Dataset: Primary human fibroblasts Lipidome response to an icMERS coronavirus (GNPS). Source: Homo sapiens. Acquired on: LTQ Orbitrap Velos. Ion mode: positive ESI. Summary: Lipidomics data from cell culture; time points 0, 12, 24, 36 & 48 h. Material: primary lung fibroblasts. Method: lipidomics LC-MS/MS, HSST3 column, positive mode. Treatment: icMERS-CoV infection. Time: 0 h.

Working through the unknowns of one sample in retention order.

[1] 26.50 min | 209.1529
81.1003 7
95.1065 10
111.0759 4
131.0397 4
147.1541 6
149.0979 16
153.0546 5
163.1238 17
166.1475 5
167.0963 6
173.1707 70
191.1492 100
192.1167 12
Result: Tentative composition C13H21O2+. A better scan would help confirm this. Much of the strong signal is not assigned to this ion.

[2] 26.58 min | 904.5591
101.0595 70 C5H9O2+
111.0438 22 C6H7O2+
115.0750 18 C6H11O2+
129.0542 15 C6H9O3+
169.0854 14 C9H13O3+
183.1009 28 C10H15O3+
187.0958 41 C9H15O4+
201.1115 19 C10H17O4+
201.1841 11 C12H25O2+
241.1426 51 C13H21O4+
241.2153 14 C15H29O2+
255.1582 22 C14H23O4+
255.2309 100 C16H31O2+
287.1481 60 C14H23O6+
301.1636 30 C15H25O6+
373.1845 6 C18H29O8+
387.1997 8 C19H31O8+
427.2312 5 C22H35O8+
441.2475 5 C23H37O8+
441.3193 17 C25H45O6+
455.3356 10 C26H47O6+
487.2519 12 C24H39O10+
Result: Tentative composition C46H82NO16+. Confidence 0.63.

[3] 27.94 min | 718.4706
101.0595 40 C5H9O2+
111.0438 7 C6H7O2+
169.0854 11 C9H13O3+
184.0726 6
227.1270 6 C12H19O4+
269.2464 100 C17H33O2+
287.1480 45 C14H23O6+
455.3353 26 C26H47O6+
Result: Likely formula C37H64O12 ([M+NH4]+, ion C37H68NO12+). Likely class: Carboxylic acids and derivatives. Confidence 0.90.

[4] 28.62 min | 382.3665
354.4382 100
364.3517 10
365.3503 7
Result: Tentative composition C24H48NO2+. Much of the strong signal is not assigned to this ion.

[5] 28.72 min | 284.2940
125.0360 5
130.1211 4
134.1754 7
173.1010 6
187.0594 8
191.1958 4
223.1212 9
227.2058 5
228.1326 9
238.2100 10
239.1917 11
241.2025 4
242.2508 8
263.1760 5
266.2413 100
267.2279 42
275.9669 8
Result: Tentative composition C18H38NO+. Much of the strong signal is not assigned to this ion.

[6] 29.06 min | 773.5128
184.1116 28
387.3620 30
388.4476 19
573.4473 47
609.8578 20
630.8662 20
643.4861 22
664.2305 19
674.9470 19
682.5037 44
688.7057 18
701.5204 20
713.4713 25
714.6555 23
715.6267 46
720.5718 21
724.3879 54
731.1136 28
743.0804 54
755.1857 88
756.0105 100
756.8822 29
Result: Tentative composition C40H73N2O12+. Much of the strong signal is not assigned to this ion.

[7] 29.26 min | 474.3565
195.1373 100 C12H19O2+
361.1551 9
362.1584 21
417.2168 8
418.2208 44
Result: Likely formula C29H44O4 ([M+NH4]+, ion C29H48NO4+). Confidence 0.71.

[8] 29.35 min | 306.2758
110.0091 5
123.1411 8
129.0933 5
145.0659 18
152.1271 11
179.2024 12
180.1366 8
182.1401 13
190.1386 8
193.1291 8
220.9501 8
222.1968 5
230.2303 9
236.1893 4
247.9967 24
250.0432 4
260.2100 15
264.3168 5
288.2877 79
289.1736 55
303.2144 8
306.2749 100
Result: Tentative composition C18H37NNaO+. This ion alone may not settle the call.
